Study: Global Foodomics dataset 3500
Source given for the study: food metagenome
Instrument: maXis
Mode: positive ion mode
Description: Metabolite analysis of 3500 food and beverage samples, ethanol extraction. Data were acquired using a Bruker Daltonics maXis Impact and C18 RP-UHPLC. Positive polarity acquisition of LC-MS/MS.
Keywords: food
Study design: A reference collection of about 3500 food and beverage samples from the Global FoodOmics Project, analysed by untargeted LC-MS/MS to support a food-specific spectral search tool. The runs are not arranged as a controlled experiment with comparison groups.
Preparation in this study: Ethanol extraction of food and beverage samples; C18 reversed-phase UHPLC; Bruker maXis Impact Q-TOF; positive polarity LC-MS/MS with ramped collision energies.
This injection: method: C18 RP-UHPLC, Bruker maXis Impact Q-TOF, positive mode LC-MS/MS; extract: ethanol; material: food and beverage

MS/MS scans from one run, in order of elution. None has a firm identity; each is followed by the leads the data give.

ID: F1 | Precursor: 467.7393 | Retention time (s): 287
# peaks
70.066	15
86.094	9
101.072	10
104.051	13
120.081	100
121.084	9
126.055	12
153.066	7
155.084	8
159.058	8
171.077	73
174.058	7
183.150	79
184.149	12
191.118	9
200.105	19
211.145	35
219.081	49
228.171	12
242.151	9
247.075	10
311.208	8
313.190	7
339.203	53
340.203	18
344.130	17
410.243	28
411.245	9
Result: Small ions: 120.081 C8H10N+, 101.072 C4H9N2O+. Commonly read as 120.081 (phenylalanine immonium), though other structures fit.

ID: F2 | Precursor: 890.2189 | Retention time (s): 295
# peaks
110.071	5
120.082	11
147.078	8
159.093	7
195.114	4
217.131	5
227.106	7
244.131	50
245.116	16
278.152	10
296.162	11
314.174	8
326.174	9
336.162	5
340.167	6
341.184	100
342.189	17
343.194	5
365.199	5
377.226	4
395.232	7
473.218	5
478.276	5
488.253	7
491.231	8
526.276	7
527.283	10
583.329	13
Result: Small ions: 120.082 C8H10N+, 110.071 C5H8N3+.

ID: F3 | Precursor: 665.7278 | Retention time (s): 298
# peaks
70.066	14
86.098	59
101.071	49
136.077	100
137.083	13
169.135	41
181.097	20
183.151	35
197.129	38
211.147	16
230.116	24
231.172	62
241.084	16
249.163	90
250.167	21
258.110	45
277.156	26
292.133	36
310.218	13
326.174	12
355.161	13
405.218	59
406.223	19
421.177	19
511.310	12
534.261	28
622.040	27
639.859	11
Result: Small ions: 101.071 C4H9N2O+, 70.066 C4H8N+.

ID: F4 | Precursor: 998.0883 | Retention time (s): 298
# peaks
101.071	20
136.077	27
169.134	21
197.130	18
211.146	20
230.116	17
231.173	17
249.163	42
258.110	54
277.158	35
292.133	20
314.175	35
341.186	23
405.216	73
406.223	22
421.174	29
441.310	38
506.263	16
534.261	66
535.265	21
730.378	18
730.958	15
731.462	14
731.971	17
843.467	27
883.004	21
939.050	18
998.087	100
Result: Small ions: 169.134 C9H17N2O+, 136.077 C8H10NO+, 101.071 C4H9N2O+. Commonly read as 136.077 (tyrosine immonium), though other structures fit.

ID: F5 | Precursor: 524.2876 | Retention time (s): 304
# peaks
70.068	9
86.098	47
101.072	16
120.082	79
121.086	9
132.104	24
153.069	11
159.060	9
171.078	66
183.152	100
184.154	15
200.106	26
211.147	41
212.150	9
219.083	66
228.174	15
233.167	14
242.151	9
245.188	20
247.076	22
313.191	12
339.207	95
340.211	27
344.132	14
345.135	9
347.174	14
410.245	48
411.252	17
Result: Small ions: 101.072 C4H9N2O+.

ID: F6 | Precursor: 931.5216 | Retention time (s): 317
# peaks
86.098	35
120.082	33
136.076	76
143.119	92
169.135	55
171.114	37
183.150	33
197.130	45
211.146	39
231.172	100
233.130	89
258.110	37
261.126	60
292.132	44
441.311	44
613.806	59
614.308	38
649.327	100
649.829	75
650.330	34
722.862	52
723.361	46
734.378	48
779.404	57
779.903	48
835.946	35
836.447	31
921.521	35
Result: Small ions: 169.135 C9H17N2O+, 136.076 C8H10NO+, 120.082 C8H10N+. Commonly read as 136.076 (tyrosine immonium), 120.082 (phenylalanine immonium), though other structures fit.

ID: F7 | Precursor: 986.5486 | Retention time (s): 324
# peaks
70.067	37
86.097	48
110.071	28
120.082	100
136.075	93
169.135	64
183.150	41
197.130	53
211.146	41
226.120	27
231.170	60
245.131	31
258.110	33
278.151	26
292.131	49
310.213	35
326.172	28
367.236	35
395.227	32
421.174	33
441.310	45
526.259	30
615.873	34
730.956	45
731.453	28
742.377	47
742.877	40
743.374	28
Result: Small ions: 120.082 C8H10N+, 86.097 C5H12N+. Commonly read as 120.082 (phenylalanine immonium), 86.097 (leucine or isoleucine immonium), though other structures fit.

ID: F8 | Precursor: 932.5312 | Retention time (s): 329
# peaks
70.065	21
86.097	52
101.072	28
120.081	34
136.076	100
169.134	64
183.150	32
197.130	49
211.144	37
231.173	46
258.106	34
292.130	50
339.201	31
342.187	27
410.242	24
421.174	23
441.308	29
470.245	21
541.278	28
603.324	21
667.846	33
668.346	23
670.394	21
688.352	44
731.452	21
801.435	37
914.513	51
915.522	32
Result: Small ions: 120.081 C8H10N+, 86.097 C5H12N+, 70.065 C4H8N+. Commonly read as 120.081 (phenylalanine immonium), 86.097 (leucine or isoleucine immonium), 70.065 (proline immonium), though other structures fit.

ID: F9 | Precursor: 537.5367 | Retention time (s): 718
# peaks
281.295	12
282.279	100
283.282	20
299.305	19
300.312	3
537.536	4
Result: [M+H]+ of C34H68N2O2; a weak lead is N-[2-(hexadecanoylamino)ethyl]hexadecanamide, CCCCCCCCCCCCCCCC(=O)NCCNC(=O)CCCCCCCCCCCCCCC or something close to it.
Possible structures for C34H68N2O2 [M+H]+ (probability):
- 68% N-[2-(hexadecanoylamino)ethyl]hexadecanamide, CCCCCCCCCCCCCCCC(=O)NCCNC(=O)CCCCCCCCCCCCCCC
- 32% something else
Peak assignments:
- 281.295 C18H37N2+
- 282.279 C18H36NO+
- 299.305 C18H39N2O+
- 537.536 precursor

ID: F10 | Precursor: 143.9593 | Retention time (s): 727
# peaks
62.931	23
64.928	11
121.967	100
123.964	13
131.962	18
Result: Reads as inorganic or metal-containing ion.

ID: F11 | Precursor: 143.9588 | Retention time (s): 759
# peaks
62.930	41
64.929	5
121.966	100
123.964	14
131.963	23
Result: Reads as inorganic or metal-containing ion.

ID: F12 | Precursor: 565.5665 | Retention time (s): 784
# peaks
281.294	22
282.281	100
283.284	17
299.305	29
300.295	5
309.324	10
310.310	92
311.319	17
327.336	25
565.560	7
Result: [M+H]+ of C36H72N2O2; a weak lead is N-[2-(hexadecanoylamino)ethyl]octadecanamide, CCCCCCCCCCCCCCCCCC(=O)NCCNC(=O)CCCCCCCCCCCCCCC or something close to it. Likely class: Fatty Acyls.
Possible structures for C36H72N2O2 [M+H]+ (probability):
- 56% N-[2-(hexadecanoylamino)ethyl]octadecanamide, CCCCCCCCCCCCCCCCCC(=O)NCCNC(=O)CCCCCCCCCCCCCCC
- 44% something else
Peak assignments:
- 281.294 C18H37N2+
- 282.281 C18H36NO+
- 299.305 C18H39N2O+
- 310.310 C20H40NO+
- 327.336 C20H43N2O+

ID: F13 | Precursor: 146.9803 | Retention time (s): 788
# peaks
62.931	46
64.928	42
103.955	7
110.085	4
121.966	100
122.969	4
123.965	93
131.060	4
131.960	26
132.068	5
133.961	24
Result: Reads as inorganic or metal-containing ion.

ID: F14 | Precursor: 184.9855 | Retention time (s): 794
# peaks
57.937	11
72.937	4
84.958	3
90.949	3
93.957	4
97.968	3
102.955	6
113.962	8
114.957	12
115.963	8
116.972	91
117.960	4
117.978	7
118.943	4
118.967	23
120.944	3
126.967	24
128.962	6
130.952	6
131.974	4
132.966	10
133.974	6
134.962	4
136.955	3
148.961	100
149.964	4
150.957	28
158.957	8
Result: Reads as inorganic or metal-containing ion.

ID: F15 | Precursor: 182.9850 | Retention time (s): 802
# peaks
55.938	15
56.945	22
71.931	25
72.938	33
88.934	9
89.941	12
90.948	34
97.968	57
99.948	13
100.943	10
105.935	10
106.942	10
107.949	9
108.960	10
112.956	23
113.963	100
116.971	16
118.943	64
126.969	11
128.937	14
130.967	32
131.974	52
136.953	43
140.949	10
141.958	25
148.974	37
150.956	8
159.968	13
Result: Reads as inorganic or metal-containing ion.
